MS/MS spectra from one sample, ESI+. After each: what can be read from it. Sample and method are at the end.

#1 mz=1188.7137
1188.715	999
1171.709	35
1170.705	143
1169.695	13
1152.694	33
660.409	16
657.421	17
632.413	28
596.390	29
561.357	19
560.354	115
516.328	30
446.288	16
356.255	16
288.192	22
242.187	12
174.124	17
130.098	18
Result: Losses from the precursor: H2O to 1170.705, 2 H2O to 1152.694. Fragments with one fitting formula: 130.098 C5H12N3O+. Retention time: 254 s.

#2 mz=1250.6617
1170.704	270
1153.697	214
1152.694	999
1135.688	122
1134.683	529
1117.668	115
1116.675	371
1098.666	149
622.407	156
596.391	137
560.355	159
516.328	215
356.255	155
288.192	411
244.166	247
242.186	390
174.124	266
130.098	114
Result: Losses from the precursor: SO3 to 1170.704. Fragments with one fitting formula: 174.124 C7H16N3O2+, 130.098 C5H12N3O+. Retention time: 257 s.

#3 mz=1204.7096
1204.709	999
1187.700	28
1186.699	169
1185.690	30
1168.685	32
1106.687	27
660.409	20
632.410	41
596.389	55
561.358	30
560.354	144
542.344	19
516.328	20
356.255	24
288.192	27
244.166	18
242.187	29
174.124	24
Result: Losses from the precursor: H2O to 1186.699. Fragments with one fitting formula: 174.124 C7H16N3O2+. Retention time: 257 s.

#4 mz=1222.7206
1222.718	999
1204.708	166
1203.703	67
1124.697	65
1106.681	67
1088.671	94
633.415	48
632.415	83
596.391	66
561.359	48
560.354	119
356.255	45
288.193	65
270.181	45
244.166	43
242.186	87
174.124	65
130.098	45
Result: Losses from the precursor: H2O to 1204.708. Fragments with one fitting formula: 174.124 C7H16N3O2+, 130.098 C5H12N3O+. Retention time: 258 s.

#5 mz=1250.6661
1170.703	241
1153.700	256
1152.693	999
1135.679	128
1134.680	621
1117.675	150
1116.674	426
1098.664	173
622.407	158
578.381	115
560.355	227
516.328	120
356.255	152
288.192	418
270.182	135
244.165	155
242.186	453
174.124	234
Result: Losses from the precursor: H3PO4 to 1152.693. Fragments with one fitting formula: 174.124 C7H16N3O2+. Retention time: 259 s.

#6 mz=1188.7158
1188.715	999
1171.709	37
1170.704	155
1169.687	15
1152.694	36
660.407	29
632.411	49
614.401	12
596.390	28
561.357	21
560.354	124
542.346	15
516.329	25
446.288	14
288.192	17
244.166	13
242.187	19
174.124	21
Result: Losses from the precursor: H2O to 1170.704, 2 H2O to 1152.694. Fragments with one fitting formula: 174.124 C7H16N3O2+. Retention time: 259 s.

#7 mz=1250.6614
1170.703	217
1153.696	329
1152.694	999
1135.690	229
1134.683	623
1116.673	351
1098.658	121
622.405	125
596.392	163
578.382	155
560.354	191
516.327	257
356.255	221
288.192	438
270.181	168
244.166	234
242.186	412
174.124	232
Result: Losses from the precursor: SO3 to 1170.703. Fragments with one fitting formula: 174.124 C7H16N3O2+. Retention time: 259 s.

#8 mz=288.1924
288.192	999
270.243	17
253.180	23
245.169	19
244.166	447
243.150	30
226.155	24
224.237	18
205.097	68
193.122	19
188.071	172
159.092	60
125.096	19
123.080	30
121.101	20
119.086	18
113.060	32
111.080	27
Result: Fragments with one fitting formula: 123.080 C8H11O+, 113.060 C6H9O2+, 111.080 C7H11O+. Retention time: 260 s.

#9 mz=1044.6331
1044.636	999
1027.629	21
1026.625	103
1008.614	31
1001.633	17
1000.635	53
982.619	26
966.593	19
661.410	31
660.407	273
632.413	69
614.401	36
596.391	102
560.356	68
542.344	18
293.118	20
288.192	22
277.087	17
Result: Losses from the precursor: H2O to 1026.625, 2 H2O to 1008.614. Retention time: 262 s.

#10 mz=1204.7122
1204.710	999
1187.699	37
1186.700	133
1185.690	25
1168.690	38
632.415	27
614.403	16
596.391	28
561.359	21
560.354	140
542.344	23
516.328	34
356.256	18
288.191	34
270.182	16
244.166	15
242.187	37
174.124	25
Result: Losses from the precursor: H2O to 1186.700, 2 H2O to 1168.690. Retention time: 263 s.

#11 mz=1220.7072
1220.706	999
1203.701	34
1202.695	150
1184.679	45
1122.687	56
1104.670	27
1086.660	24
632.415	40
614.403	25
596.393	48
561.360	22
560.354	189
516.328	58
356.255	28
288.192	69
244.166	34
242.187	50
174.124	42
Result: Losses from the precursor: H2O to 1202.695. Fragments with one fitting formula: 174.124 C7H16N3O2+. Retention time: 263 s.

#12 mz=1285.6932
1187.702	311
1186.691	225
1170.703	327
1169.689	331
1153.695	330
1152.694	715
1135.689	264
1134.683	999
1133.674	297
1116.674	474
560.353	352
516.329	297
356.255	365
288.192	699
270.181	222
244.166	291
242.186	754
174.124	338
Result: Tentative composition C63H105N4O21S+. Estimated probability 0.53. Retention time: 264 s.
Annotated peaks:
  1186.691 C61H104NO19S+ (loss of C2HN3O2)
  1170.703 C60H102N2O20+•
  356.255 C18H34N3O4+
  288.192 C13H26N3O4+
  270.181 C13H24N3O3+
  244.166 C11H22N3O3+
  242.186 C12H24N3O2+
  174.124 C7H16N3O2+

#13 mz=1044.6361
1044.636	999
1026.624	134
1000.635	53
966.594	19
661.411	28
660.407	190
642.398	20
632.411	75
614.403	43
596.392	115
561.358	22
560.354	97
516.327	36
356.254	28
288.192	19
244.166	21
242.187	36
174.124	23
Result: Losses from the precursor: H2O to 1026.624. Retention time: 264 s.

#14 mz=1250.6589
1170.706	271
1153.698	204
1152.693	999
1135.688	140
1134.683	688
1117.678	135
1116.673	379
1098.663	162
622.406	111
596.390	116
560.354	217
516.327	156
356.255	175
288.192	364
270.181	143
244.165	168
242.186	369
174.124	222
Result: Losses from the precursor: SO3 to 1170.706. Fragments with one fitting formula: 174.124 C7H16N3O2+. Retention time: 264 s.

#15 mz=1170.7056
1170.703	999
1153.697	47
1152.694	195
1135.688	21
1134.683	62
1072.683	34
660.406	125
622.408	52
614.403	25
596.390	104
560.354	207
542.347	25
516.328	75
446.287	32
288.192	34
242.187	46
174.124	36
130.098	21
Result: Losses from the precursor: H2O to 1152.694, 2 H2O to 1134.683. Fragments with one fitting formula: 174.124 C7H16N3O2+, 130.098 C5H12N3O+. Retention time: 265 s.

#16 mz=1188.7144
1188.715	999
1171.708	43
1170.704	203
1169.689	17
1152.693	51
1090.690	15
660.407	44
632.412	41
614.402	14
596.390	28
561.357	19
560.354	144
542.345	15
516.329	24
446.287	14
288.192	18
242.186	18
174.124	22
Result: Losses from the precursor: H2O to 1170.704, 2 H2O to 1152.693. Fragments with one fitting formula: 174.124 C7H16N3O2+. Retention time: 265 s.

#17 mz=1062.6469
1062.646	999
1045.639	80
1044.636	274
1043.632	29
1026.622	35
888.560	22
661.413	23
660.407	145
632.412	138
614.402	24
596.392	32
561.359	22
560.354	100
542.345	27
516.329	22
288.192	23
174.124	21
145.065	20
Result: Losses from the precursor: H2O to 1044.636. Fragments with one fitting formula: 174.124 C7H16N3O2+. Retention time: 266 s.

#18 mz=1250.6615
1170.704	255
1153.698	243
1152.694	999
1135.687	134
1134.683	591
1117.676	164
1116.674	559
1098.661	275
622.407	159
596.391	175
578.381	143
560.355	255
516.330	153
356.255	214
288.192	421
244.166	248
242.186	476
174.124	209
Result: Losses from the precursor: SO3 to 1170.704. Fragments with one fitting formula: 174.124 C7H16N3O2+. Retention time: 266 s.

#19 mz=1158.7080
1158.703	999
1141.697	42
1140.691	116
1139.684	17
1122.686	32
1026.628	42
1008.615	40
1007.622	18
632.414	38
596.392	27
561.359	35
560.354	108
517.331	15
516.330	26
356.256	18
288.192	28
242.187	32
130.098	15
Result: Losses from the precursor: 2 H2O to 1122.686. Fragments with one fitting formula: 130.098 C5H12N3O+. Retention time: 266 s.

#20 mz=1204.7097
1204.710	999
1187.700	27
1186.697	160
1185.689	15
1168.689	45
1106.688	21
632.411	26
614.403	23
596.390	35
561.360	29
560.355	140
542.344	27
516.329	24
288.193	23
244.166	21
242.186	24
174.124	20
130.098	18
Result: Losses from the precursor: H2O to 1186.697, 2 H2O to 1168.689. Fragments with one fitting formula: 174.124 C7H16N3O2+, 130.098 C5H12N3O+. Retention time: 266 s.

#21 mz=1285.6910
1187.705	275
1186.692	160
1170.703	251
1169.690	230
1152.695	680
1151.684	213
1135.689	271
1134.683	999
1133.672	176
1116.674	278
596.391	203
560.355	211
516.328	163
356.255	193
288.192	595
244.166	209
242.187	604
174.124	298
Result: Tentative composition C63H105N4O21S+. Estimated probability 0.53. Retention time: 267 s.
Annotated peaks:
  1187.705 C60H103N2O21+ (loss of C3H2N2S)
  1186.692 C61H104NO19S+ (loss of C2HN3O2)
  1170.703 C60H102N2O20+•
  356.255 C18H34N3O4+
  288.192 C13H26N3O4+
  244.166 C11H22N3O3+
  242.187 C12H24N3O2+
  174.124 C7H16N3O2+

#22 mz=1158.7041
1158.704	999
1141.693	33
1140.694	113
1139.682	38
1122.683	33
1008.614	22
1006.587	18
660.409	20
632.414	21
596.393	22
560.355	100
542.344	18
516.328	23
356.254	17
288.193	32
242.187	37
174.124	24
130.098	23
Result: Losses from the precursor: H2O to 1140.694, 2 H2O to 1122.683. Fragments with one fitting formula: 174.124 C7H16N3O2+, 130.098 C5H12N3O+. Retention time: 267 s.

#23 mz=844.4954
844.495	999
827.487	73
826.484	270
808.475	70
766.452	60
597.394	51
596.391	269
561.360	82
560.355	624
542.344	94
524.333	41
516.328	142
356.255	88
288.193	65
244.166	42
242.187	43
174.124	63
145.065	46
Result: Losses from the precursor: H2O to 826.484, 2 H2O to 808.475. Fragments with one fitting formula: 174.124 C7H16N3O2+. Retention time: 268 s.

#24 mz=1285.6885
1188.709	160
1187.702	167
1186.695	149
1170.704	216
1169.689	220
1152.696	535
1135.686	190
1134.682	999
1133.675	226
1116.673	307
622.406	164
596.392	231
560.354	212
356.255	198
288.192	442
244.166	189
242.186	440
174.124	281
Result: Fragments with one fitting formula: 174.124 C7H16N3O2+. Retention time: 268 s.

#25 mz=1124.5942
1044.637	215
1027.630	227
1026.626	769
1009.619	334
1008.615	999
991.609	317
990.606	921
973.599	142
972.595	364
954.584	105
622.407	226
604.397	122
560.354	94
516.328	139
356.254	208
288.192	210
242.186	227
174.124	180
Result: Losses from the precursor: SO3 to 1044.637. Fragments with one fitting formula: 174.124 C7H16N3O2+. Retention time: 268 s.

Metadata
Organism: Streptomyces sp.
Mass spectrometer: Q Exactive
Sample metadata: extract: methanol; material: culture extract; time: 14 days; method: C18 reversed phase, positive mode DDA, Q Exactive; medium: ISP-2 agar
Project: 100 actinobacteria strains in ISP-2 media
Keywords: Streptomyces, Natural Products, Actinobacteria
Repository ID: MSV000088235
